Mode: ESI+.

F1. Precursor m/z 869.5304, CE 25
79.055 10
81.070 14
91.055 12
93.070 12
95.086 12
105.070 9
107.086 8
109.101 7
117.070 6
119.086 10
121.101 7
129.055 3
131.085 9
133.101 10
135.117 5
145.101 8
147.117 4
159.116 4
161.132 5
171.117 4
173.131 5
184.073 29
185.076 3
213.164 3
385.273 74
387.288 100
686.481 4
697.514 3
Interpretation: Ion formula probably C50H78O10P+. (p = 0.68). Elutes at 356 s.

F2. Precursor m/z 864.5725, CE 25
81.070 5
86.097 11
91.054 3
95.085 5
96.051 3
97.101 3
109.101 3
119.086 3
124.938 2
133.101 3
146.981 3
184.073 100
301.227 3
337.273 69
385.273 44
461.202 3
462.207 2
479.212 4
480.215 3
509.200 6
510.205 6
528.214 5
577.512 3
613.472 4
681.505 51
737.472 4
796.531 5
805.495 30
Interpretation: Ion formula probably C48H83NO10P+. This spectrum alone may not be enough to confirm it. (p = 0.67). Elutes at 357 s.

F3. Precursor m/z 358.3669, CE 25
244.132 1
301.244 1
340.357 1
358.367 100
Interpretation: Losses from the precursor: H2O to 340.357. The ion is C22H48NO2+. Elutes at 357 s.

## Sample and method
Organism: Mus musculus
MS platform: Thermo Q Exactive Plus Orbitrap
Study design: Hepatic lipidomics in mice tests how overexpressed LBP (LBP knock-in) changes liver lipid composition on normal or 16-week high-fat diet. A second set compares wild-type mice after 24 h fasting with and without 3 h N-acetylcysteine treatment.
Sample: material: liver; treatment: 24 h fasting, no NAC; method: positive mode, reversed phase C18; genotype: wild type; chromatography: Reversed phase; ACQUITY UPLC CSH C18 (100 x 2.1mm,1.7um)
Study: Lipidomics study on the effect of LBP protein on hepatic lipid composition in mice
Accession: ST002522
